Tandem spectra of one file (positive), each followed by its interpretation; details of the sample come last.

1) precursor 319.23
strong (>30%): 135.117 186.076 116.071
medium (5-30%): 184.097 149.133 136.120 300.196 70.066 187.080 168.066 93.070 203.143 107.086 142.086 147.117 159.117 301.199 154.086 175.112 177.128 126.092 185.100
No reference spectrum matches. Formula: undetermined. Low-mass fragments fit 116.071 C5H10NO2+, 93.070 C7H9+, 70.066 C4H8N+. tR 2490 s.

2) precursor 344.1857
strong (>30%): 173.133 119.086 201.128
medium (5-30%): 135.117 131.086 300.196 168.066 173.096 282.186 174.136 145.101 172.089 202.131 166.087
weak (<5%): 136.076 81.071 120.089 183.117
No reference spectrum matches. Formula: undetermined. Low-mass fragments fit 145.101 C11H13+, 131.086 C10H11+, 119.086 C9H11+. tR 2494 s.

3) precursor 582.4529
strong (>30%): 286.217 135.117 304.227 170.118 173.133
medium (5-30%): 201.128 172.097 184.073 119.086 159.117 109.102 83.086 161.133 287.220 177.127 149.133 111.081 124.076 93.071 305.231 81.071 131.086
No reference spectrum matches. Formula: undetermined. Low-mass fragments fit 159.117 C12H15+, 119.086 C9H11+, 109.102 C8H13+. tR 2495 s.

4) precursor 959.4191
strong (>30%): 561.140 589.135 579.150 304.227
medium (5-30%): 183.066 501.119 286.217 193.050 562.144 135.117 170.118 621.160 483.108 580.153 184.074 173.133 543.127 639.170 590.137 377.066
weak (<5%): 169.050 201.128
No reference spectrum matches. Formula: undetermined. tR 2498 s.

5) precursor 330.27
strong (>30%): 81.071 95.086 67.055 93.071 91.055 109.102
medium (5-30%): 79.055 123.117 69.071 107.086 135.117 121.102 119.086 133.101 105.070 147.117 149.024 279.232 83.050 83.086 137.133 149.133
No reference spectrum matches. Formula: undetermined. Low-mass fragments fit 95.086 C7H11+, 81.071 C6H9+, 67.055 C5H7+. tR 2501 s.

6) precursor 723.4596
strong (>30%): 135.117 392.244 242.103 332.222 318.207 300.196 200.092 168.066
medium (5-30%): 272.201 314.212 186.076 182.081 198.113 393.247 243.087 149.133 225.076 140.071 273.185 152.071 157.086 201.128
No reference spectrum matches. Formula: undetermined. Low-mass fragments fit 149.133 C11H17+. tR 2508 s.

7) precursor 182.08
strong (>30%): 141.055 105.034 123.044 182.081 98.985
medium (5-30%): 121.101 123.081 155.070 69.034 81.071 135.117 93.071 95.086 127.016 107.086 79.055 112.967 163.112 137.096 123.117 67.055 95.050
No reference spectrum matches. Formula: undetermined. Low-mass fragments fit 123.081 C8H11O+, 123.044 C7H7O2+, 69.034 C4H5O+. tR 2509 s.

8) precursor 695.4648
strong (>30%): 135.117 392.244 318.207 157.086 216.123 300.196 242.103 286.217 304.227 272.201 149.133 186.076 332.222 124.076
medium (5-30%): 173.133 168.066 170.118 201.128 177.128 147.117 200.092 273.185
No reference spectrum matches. Formula: undetermined. Low-mass fragments fit 149.133 C11H17+, 147.117 C11H15+, 124.076 C7H10NO+. tR 2516 s.

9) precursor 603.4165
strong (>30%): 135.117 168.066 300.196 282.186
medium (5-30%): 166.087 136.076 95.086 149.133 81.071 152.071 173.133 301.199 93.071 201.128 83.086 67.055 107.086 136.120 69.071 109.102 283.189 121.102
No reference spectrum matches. Formula: undetermined. Low-mass fragments fit 149.133 C11H17+, 136.076 C8H10NO+, 95.086 C7H11+. tR 2517 s.

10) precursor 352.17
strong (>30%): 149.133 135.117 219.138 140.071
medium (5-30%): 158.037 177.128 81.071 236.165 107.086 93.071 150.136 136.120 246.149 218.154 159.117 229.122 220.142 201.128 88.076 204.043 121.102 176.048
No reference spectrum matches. Formula: undetermined. Low-mass fragments fit 149.133 C11H17+, 107.086 C8H11+, 81.071 C6H9+. tR 2525 s.

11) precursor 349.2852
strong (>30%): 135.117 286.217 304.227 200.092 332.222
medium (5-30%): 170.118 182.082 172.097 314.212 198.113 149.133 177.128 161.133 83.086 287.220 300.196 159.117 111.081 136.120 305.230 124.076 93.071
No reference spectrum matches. Formula: undetermined. Low-mass fragments fit 161.133 C12H17+, 149.133 C11H17+, 83.086 C6H11+. tR 2525 s.

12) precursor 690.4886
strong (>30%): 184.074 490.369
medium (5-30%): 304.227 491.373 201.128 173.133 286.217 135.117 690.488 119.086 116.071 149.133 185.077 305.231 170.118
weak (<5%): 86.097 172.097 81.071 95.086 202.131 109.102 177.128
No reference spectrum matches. Formula: undetermined. Low-mass fragments fit 149.133 C11H17+, 119.086 C9H11+, 116.071 C5H10NO2+. tR 2526 s.

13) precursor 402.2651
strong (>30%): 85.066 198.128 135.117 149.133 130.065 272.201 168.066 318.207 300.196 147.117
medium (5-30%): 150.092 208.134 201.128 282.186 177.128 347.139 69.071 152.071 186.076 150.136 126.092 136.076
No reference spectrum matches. Formula: undetermined. Low-mass fragments fit 149.133 C11H17+, 130.065 C9H8N+, 85.066 C5H9O+. Commonly read as 130.065 (indole methylene), though other structures fit. tR 2526 s.

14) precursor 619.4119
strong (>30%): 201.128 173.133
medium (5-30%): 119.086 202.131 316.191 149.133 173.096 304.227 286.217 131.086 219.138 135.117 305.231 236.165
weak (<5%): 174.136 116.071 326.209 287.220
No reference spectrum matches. Formula: undetermined. Low-mass fragments fit 149.133 C11H17+, 131.086 C10H11+, 119.086 C9H11+. tR 2527 s.

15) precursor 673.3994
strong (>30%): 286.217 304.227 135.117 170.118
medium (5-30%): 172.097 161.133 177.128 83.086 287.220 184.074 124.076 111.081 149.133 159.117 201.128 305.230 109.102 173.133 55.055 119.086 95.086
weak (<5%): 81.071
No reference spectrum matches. Formula: undetermined. Low-mass fragments fit 161.133 C12H17+, 124.076 C7H10NO+, 83.086 C6H11+. tR 2527 s.

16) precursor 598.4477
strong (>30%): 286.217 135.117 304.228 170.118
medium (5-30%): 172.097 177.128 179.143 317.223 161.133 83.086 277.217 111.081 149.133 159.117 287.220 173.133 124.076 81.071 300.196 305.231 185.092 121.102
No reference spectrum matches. Formula: undetermined. Low-mass fragments fit 161.133 C12H17+, 111.081 C7H11O+, 83.086 C6H11+. tR 2527 s.

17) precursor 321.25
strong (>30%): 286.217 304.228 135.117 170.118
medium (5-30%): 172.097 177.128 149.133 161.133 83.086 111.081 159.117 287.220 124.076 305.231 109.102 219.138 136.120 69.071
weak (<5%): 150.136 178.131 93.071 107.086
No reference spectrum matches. Formula: undetermined. Low-mass fragments fit 111.081 C7H11O+, 109.102 C8H13+, 83.086 C6H11+. tR 2528 s.

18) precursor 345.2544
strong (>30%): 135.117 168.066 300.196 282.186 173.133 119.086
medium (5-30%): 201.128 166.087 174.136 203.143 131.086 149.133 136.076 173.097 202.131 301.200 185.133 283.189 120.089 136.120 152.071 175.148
The ion at 173.133 would be the monomer if this is a proton-bound dimer. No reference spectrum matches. Formula: undetermined. Low-mass fragments fit 149.133 C11H17+, 131.086 C10H11+, 119.086 C9H11+. tR 2535 s.

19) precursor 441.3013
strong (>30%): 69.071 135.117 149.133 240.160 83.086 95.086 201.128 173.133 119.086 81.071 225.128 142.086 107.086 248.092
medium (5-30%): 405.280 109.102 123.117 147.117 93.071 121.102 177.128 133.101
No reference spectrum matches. Formula: undetermined. Low-mass fragments fit 149.133 C11H17+, 83.086 C6H11+, 69.071 C5H9+. tR 2537 s.

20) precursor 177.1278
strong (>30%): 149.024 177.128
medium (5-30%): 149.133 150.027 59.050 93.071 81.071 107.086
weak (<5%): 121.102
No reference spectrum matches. Formula: undetermined. Low-mass fragments fit 149.133 C11H17+, 93.071 C7H9+, 59.050 C3H7O+. tR 2537 s.

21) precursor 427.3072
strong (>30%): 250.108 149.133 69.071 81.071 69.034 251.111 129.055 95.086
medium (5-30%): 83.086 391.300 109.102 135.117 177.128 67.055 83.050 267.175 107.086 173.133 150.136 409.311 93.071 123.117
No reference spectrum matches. Formula: undetermined. Low-mass fragments fit 149.133 C11H17+, 81.071 C6H9+, 69.071 C5H9+. tR 2540 s.

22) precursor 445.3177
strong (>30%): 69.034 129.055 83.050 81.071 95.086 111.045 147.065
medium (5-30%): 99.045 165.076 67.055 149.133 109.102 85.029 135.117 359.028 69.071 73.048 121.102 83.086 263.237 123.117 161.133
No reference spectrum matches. Formula: undetermined. Low-mass fragments fit 83.050 C5H7O+, 81.071 C6H9+, 69.034 C4H5O+. tR 2541 s.

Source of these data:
Sample origin: Aspergillus aculeatus
Acquired on: Q Exactive
Data set: FAC-MS A terreus
Repository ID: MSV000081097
